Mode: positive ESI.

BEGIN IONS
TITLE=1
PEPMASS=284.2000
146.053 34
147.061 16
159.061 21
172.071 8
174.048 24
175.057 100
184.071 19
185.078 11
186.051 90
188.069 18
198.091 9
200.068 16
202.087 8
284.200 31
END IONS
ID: Best ion formula, uncertain: C19H26NO+. A better scan would help confirm this. Much of the strong signal is not assigned to this ion. Retention time: 4.6 min.

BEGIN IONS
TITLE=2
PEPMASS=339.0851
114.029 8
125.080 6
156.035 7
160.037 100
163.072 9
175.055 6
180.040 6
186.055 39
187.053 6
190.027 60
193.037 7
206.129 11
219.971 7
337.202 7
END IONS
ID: Likely formula C15H18N2O3S2 ([M+H]+, ion C15H19N2O3S2+). Class: Carboxylic acids and derivatives. A better scan would help confirm this. Retention time: 4.7 min.
Assigned peaks: 186.055 = C11H8NO2+ | 187.053 = C7H11N2O2S+ | 193.037 = C7H13O2S2+
Possible structures for C15H18N2O3S2 [M+H]+ (probability): Pyochelin Methyl Ester, COC(=O)C1CSC(C2CSC(c3ccccc3O)=N2)N1C (30%) | Thiazostatin B, CN1C(C2CSC(c3ccccc3O)=N2)SCC1(C)C(=O)O (18%) | something else (52%)

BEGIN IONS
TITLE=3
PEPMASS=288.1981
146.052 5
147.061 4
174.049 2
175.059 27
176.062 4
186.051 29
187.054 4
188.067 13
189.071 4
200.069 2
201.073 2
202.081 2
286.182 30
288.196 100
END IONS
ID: Best ion formula, uncertain: C18H26NO2+. A better scan would help confirm this. Retention time: 4.8 min.

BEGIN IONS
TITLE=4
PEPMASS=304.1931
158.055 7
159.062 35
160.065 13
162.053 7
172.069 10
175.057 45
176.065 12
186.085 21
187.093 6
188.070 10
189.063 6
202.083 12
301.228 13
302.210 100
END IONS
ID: Best ion formula, uncertain: C18H26NO3+. A better scan would help confirm this. Much of the strong signal is not assigned to this ion. Retention time: 4.9 min.

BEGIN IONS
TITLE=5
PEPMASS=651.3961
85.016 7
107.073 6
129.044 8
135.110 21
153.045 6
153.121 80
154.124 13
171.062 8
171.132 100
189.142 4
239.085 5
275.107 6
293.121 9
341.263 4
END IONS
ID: Best ion formula, uncertain: C32H59O13+. A better scan would help confirm this. Much of the strong signal is not assigned to this ion. Retention time: 4.9 min.

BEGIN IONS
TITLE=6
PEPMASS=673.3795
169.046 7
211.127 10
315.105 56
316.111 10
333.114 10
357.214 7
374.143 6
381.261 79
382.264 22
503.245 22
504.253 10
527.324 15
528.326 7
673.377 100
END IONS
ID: [M+Na]+ of C32H58O13; a weak lead is Rha-Rha-C10-C10, CCCCCCCC(CC(=O)O)OC(=O)CC(CCCCCCC)OC1OC(C)C(O)C(O)C1OC1OC(C)C(O)C(O)C1O or something close to it. Class: Fatty Acyls. Retention time: 4.9 min.
Assigned peaks: 169.046 = C6H10NaO4+ | 357.214 = C15H33O9+ | 673.377 = precursor
Possible structures for C32H58O13 [M+Na]+ (probability): Rha-Rha-C10-C10, CCCCCCCC(CC(=O)O)OC(=O)CC(CCCCCCC)OC1OC(C)C(O)C(O)C1OC1OC(C)C(O)C(O)C1O (63%) | CCCCCCCC(CC(=O)O)OC(=O)CC(CCCCCCC)OC1OC(C)C(O)C(OC2OC(C)C(O)C(O)C2O)C1O (6%) | CCCCCCCC(CC(=O)O)OC(=O)CC(CCCCCCC)OC1(OC2OC(C)C(O)C(O)C2O)COC(C)C(O)C1O (5%) | CCCCCC(C)C(CC(=O)O)OC(=O)CC(OC1OC(C)C(O)C(O)C1OC1OC(C)C(O)C(O)C1O)C(C)CCCCC (4%) | something else (22%)

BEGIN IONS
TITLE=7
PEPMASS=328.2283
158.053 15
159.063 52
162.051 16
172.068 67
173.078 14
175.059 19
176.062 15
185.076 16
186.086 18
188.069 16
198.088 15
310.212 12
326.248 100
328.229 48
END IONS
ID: Best ion formula, uncertain: C21H30NO2+. A better scan would help confirm this. Much of the strong signal is not assigned to this ion. Retention time: 5.1 min.

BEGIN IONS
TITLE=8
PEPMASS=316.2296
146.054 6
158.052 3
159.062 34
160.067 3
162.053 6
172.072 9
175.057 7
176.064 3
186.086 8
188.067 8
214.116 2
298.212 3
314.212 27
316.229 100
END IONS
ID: Best ion formula, uncertain: C20H30NO2+. A better scan would help confirm this. Retention time: 5.1 min.

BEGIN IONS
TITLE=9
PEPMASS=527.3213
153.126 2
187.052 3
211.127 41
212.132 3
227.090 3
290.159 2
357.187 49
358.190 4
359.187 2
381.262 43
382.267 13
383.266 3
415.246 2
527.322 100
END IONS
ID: Likely Rha-C10-C10, CCCCCCCC(CC(=O)O)OC(=O)CC(CCCCCCC)OC1OC(C)C(O)C(O)C1O or a close isomer (C26H48O9, [M+Na]+). Class: Fatty Acyls. Retention time: 5.2 min.
Assigned peaks: 381.262 = C20H38NaO5+ | 527.322 = precursor
Possible structures for C26H48O9 [M+Na]+ (probability): Rha-C10-C10, CCCCCCCC(CC(=O)O)OC(=O)CC(CCCCCCC)OC1OC(C)C(O)C(O)C1O (78%) | something else (22%)

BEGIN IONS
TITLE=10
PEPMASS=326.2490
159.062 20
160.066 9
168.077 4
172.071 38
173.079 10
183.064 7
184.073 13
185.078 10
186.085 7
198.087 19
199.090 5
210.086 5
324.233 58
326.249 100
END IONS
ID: Best ion formula, uncertain: C22H32NO+. A better scan would help confirm this. Retention time: 5.2 min.

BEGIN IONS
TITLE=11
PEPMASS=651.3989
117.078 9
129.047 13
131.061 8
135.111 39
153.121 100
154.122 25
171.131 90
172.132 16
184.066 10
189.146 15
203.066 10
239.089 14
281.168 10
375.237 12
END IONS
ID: Best ion formula, uncertain: C32H59O13+. A better scan would help confirm this. Much of the strong signal is not assigned to this ion. Retention time: 5.3 min.

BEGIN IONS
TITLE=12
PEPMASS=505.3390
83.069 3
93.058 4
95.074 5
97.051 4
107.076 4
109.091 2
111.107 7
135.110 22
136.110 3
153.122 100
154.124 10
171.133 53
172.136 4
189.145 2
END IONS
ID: Best ion formula, uncertain: C26H49O9+. A better scan would help confirm this. Much of the strong signal is not assigned to this ion. Retention time: 5.3 min.

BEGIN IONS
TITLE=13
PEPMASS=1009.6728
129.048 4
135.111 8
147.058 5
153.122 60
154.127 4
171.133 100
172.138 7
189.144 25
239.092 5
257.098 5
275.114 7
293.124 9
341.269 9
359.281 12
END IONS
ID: Ion formula C52H97O18+; adduct and structure open. Another ion of the same compound would help confirm this. Much of the strong signal is not assigned to this ion. Retention time: 5.3 min.

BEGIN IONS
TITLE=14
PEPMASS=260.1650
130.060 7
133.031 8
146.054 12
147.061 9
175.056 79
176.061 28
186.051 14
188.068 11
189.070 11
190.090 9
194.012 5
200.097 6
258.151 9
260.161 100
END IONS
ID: Best ion formula, uncertain: C16H22NO2+. A better scan would help confirm this. Much of the strong signal is not assigned to this ion. Retention time: 5.4 min.

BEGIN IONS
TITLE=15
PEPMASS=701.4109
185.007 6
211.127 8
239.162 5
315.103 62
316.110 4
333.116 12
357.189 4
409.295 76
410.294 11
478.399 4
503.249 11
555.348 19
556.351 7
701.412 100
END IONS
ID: [M+Na]+ of C34H62O13; a weak lead is CCCCCCCCCC(CC(=O)O)OC(=O)CC(CCCCCCC)OC1OC(C)C(O)C(O)C1OC1OC(C)C(O)C(O)C1O or something close to it. Class: Fatty Acyls. Retention time: 5.4 min.
Assigned peaks: 555.348 = C28H52NaO9+ | 701.412 = precursor
Possible structures for C34H62O13 [M+Na]+ (probability): CCCCCCCCCC(CC(=O)O)OC(=O)CC(CCCCCCC)OC1OC(C)C(O)C(O)C1OC1OC(C)C(O)C(O)C1O (38%) | something else (62%)

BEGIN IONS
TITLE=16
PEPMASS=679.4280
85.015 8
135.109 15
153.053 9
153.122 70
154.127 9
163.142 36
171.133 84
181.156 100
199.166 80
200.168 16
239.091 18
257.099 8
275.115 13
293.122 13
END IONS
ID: Best ion formula, uncertain: C34H63O13+. A better scan would help confirm this. Much of the strong signal is not assigned to this ion. Retention time: 5.4 min.

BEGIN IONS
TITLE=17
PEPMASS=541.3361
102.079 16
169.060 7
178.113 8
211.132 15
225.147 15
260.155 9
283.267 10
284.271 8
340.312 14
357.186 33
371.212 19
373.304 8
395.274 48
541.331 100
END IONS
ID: Likely formula C27H50O9 ([M+Na]+, ion C27H50NaO9+). A better scan would help confirm this. Retention time: 5.5 min.
Assigned peaks: 357.186 = C16H30NaO7+ | 373.304 = C23H42NaO2+ | 395.274 = C21H40NaO5+ | 541.331 = precursor
Possible structures for C27H50O9 [M+Na]+ (probability): CCCCCCCCC(CC(=O)OC(CCCCCCC)CC(=O)O)OC1OC(C)C(O)C(O)C1O (6%) | CCCCCCCCC(CC(=O)O)OC(=O)CC(CCCCCCC)OC1OC(C)C(O)C(O)C1O (in silico) (5%) | something else (89%)

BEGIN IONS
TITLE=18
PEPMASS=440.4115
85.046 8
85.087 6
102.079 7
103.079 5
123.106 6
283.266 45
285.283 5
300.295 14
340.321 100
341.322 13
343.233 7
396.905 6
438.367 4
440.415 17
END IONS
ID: Likely formula C27H53NO3 ([M+H]+, ion C27H54NO3+). Retention time: 5.6 min.
Assigned peaks: 283.266 = C18H35O2+ | 340.321 = C21H42NO2+
Possible structures for C27H53NO3 [M+H]+ (probability): CCCCCCCCCCCCCCCC(=O)OCCN1C(C)(C)CC(O)CC1(C)C (in silico) (22%) | something else (78%)

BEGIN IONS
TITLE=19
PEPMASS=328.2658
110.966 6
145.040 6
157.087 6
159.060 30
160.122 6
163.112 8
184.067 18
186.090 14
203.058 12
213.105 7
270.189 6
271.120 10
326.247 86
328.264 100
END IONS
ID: Best ion formula, uncertain: C22H34NO+. A better scan would help confirm this. Retention time: 5.6 min.

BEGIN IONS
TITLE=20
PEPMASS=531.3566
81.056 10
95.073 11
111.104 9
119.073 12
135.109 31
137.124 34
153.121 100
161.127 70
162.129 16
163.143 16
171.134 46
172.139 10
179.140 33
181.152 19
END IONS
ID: Ion formula C28H51O9+; adduct and structure open. A better scan would help confirm this. Much of the strong signal is not assigned to this ion. Retention time: 5.6 min.

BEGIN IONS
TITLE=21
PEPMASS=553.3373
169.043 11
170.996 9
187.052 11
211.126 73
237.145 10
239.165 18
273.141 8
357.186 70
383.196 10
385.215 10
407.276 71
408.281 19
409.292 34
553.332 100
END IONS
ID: Likely formula C28H50O9 ([M+Na]+, ion C28H50NaO9+). Class: Fatty Acyls. A better scan would help confirm this. Retention time: 5.6 min.
Assigned peaks: 237.145 = C12H22NaO3+ | 239.165 = C14H23O3+ | 357.186 = C16H30NaO7+ | 385.215 = C18H34NaO7+ | 407.276 = C22H40NaO5+ | 553.332 = precursor
Possible structures for C28H50O9 [M+Na]+ (probability): CCCCCCC=CCC(CC(=O)OC(CCCCCCC)CC(=O)O)OC1OC(C)C(O)C(O)C1O (11%) | CCCCCCCC=CC(CC(=O)O)OC(=O)CC(CCCCCCC)OC1OC(C)C(O)C(O)C1O (in silico) (10%) | something else (79%)

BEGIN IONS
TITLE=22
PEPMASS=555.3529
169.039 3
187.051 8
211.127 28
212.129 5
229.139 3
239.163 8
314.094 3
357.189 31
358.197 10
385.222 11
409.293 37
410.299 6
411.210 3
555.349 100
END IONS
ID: [M+Na]+ of C28H52O9; a weak lead is CCCCCCCCCC(CC(=O)O)OC(=O)CC(CCCCCCC)OC1OC(C)C(O)C(O)C1O or something close to it. Retention time: 5.7 min.
Assigned peaks: 229.139 = C10H22NaO4+ | 409.293 = C22H42NaO5+ | 555.349 = precursor
Possible structures for C28H52O9 [M+Na]+ (probability): CCCCCCCCCC(CC(=O)O)OC(=O)CC(CCCCCCC)OC1OC(C)C(O)C(O)C1O (40%) | CCCCCCCCCC(CC(=O)OC(CCCCCCC)CC(=O)O)OC1OC(C)C(O)C(O)C1O (15%) | something else (45%)

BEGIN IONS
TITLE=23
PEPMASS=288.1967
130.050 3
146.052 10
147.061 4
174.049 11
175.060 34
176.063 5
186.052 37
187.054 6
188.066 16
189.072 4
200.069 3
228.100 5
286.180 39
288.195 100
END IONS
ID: Best ion formula, uncertain: C18H26NO2+. A better scan would help confirm this. Retention time: 5.7 min.

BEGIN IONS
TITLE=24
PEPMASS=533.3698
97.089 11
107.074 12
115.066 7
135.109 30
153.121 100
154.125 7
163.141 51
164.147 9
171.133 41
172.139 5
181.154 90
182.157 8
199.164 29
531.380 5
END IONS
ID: Ion formula C28H53O9+; adduct and structure open. A better scan would help confirm this. Much of the strong signal is not assigned to this ion. Retention time: 5.7 min.

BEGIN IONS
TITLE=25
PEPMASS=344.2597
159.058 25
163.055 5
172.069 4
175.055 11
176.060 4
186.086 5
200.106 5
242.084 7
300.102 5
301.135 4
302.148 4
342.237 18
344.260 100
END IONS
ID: Best ion formula, uncertain: C22H34NO2+. A better scan would help confirm this. Retention time: 5.8 min.

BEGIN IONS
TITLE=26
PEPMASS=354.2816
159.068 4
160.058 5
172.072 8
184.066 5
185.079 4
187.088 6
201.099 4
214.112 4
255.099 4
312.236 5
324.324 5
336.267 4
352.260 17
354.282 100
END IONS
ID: Ion formula C24H36NO+; adduct and structure open. A better scan would help confirm this. Retention time: 5.8 min.

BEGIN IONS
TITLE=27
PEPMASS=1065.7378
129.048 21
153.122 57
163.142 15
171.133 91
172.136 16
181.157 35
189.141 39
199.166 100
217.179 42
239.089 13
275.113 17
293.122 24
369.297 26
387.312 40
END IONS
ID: Best ion formula, uncertain: C56H105O18+. Another ion of the same compound would help confirm this. Much of the strong signal is not assigned to this ion. Retention time: 5.9 min.

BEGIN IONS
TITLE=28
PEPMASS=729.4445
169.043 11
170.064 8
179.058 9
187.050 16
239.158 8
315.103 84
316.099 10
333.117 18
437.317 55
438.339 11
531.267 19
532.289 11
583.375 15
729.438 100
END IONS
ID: Likely formula C36H66O13 ([M+Na]+, ion C36H66NaO13+). Class: Fatty Acyls. A better scan would help confirm this. Retention time: 5.9 min.
Possible structures for C36H66O13 [M+Na]+ (probability): CCCCCCCCCCCC(CC(=O)OC(CCCCCCC)CC(=O)O)OC1OC(C)C(O)C(O)C1OC1OC(C)C(O)C(O)C1O (in silico) (16%) | something else (84%)

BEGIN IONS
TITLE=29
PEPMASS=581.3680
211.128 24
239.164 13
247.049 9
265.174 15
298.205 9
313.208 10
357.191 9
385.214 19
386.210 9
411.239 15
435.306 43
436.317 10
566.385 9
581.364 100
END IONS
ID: Likely formula C30H54O9 ([M+Na]+, ion C30H54NaO9+). Class: Fatty Acyls. A better scan would help confirm this. Retention time: 6.0 min.
Assigned peaks: 211.128 = C10H20NaO3+ | 265.174 = C14H26NaO3+ | 435.306 = C24H44NaO5+ | 581.364 = precursor
Possible structures for C30H54O9 [M+Na]+ (probability): CCCCCCCC=CC(CC(=O)O)OC(=O)CC(CCCCCCCCC)OC1OC(C)C(O)C(O)C1O (in silico) (12%) | CCCCCCC=CCCCC(CC(=O)OC(CCCCCCC)CC(=O)O)OC1OC(C)C(O)C(O)C1O (5%) | something else (83%)

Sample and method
Species: Pseudomonas aeruginosa
Instrument: microTOF LC
Study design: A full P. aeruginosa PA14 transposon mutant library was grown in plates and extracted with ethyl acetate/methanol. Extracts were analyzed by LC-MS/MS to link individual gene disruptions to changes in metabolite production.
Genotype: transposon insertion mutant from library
Strain: PA14
Extract: ethyl acetate/methanol
Data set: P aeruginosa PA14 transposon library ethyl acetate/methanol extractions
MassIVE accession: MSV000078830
